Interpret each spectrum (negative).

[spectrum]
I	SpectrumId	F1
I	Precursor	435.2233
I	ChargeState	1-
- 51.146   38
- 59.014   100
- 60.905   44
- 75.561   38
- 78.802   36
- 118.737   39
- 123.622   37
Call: Tentative composition C20H35O10-. A better scan would help confirm this. Some main peaks are unassigned, so the spectrum may be mixed. Elutes at 5.5 min. Collision energy 30.

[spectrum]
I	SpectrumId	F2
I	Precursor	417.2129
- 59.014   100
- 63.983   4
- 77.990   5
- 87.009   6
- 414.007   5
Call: Tentative composition C20H33O9-. Confidence 0.66. The spectrum may be mixed. Elutes at 5.5 min. Collision energy 30.
Peak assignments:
- 87.009 = C3H3O3-
- 59.014 = C2H3O2-

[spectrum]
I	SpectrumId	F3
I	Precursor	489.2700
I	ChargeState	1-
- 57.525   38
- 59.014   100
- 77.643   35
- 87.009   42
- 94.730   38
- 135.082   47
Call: Tentative composition C24H41O10-. This ion alone may not settle the call. Confidence 0.83. The spectrum may be mixed. Elutes at 5.5 min. Collision energy 30.
Peak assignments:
- 135.082 = C9H11O-
- 87.009 = C3H3O3-
- 59.014 = C2H3O2-

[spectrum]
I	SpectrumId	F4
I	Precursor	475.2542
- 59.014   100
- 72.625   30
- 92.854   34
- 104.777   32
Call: Composition C23H39O10-; not identified further. This ion alone may not settle the call. Confidence 0.94. The spectrum may be mixed. Elutes at 5.4 min. Collision energy 30.
Peak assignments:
- 59.014 = C2H3O2-

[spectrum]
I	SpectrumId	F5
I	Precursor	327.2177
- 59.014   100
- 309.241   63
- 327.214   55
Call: Tentative composition C18H31O5-. A better scan would help confirm this. Confidence 0.83. The spectrum may be mixed. Elutes at 5.5 min. Collision energy 30.
Peak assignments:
- 327.214 = C18H31O5- (precursor)
- 59.014 = C2H3O2-

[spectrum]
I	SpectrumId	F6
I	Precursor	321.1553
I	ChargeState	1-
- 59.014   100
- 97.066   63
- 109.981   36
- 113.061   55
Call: Tentative composition C14H25O8-. A better scan would help confirm this. Confidence 0.83. Elutes at 5.5 min. Collision energy 30.
Peak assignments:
- 113.061 = C6H9O2-
- 97.066 = C6H9O-
- 59.014 = C2H3O2-

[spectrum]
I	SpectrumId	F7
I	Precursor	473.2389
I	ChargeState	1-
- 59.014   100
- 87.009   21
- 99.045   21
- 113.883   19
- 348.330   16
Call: Tentative composition C23H37O10-. A better scan would help confirm this. Confidence 0.83. The spectrum may be mixed. Elutes at 5.5 min. Collision energy 30.
Peak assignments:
- 99.045 = C5H7O2-
- 87.009 = C3H3O3-
- 59.014 = C2H3O2-

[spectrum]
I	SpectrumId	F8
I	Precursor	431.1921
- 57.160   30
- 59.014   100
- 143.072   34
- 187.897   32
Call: Tentative composition C20H31O10-. Confidence 0.85. The spectrum may be mixed. Elutes at 5.5 min. Collision energy 30.
Peak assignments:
- 143.072 = C7H11O3-
- 59.014 = C2H3O2-

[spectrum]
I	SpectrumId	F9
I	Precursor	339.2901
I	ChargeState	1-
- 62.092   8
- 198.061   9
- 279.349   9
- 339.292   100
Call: Tentative composition C21H39O3-. Elutes at 5.5 min. Collision energy 30.

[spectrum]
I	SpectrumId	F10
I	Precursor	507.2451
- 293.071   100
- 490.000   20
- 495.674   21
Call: Tentative composition C23H39O12-. This ion alone may not settle the call. Elutes at 5.5 min. Collision energy 30.

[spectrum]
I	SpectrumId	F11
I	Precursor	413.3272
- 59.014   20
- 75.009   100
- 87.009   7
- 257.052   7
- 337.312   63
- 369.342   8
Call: Tentative composition C24H45O5-. Confidence 0.63. Elutes at 5.5 min. Collision energy 30.
Peak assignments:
- 87.009 = C3H3O3-
- 75.009 = C2H3O3-
- 59.014 = C2H3O2-

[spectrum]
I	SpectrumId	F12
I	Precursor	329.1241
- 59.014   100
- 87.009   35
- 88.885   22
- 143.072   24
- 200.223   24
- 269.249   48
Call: Tentative composition C15H21O8-. A better scan would help confirm this. Confidence 0.86. The spectrum may be mixed. Elutes at 5.5 min. Collision energy 30.
Peak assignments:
- 143.072 = C7H11O3-
- 87.009 = C3H3O3-
- 59.014 = C2H3O2-

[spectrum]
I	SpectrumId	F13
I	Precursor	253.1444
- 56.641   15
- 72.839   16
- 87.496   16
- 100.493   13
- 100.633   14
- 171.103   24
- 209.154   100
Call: Tentatively C=C1C(=O)OC(CCCCCCCC)C1C(=O)O or a related isomer (C14H22O4, [M-H]-). Confidence 0.59. The spectrum may be mixed. Elutes at 5.5 min. Collision energy 30.
Peak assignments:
- 209.154 = C13H21O2- (CO2 lost)
- 171.103 = C9H15O3- (C5H6O lost)
Possible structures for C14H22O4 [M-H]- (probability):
- C=C1C(=O)OC(CCCCCCCC)C1C(=O)O 0.21
- something else 0.79

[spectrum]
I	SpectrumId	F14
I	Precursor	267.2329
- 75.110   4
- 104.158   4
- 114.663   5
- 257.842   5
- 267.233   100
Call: Composition C17H31O2-; not identified further. A better scan would help confirm this. Elutes at 5.5 min. Collision energy 30.

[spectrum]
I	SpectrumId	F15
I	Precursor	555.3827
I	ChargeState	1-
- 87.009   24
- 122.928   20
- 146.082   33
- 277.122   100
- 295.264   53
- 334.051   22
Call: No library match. Ranked ion formulas (unconfirmed): C30H55N2O5S- (62% of fragment height). Elutes at 5.5 min. Collision energy 30.

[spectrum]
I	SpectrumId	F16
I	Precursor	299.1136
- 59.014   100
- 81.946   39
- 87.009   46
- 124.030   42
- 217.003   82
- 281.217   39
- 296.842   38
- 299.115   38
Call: Tentative composition C14H19O7-. A better scan would help confirm this. The spectrum may be mixed. Elutes at 5.5 min. Collision energy 30.

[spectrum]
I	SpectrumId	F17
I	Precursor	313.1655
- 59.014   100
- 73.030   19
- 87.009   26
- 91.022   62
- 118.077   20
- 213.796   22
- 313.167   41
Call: Tentative composition C16H25O6-. A better scan would help confirm this. Confidence 0.87. The spectrum may be mixed. Elutes at 5.5 min. Collision energy 30.
Peak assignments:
- 313.167 = C16H25O6- (precursor)
- 87.009 = C3H3O3-
- 73.030 = C3H5O2-
- 59.014 = C2H3O2-

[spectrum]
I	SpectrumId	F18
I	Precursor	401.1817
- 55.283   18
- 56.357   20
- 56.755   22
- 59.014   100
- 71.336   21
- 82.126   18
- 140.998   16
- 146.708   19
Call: Composition C19H29O9-; not identified further. A better scan would help confirm this. Some main peaks are unassigned, so the spectrum may be mixed. The spectrum may be mixed. Elutes at 5.5 min. Collision energy 30.

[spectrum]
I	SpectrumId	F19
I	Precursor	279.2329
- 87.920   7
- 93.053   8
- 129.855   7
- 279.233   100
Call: Tentative composition C18H31O2-. A better scan would help confirm this. Elutes at 5.5 min. Collision energy 30.

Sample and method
Species: Caenorhabditis elegans
Mass spectrometer: Thermo Orbitrap ID-X Tribrid
Study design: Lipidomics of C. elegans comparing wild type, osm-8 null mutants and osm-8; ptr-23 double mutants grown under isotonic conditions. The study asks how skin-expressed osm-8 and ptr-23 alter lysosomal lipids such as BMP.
Time: day 1 adult
Method: negative mode lipidomics, C18
Material: whole worms (day 1 adults)
Medium: NGM plates with OP50, 51 mM NaCl
Genotype: wild type
Study: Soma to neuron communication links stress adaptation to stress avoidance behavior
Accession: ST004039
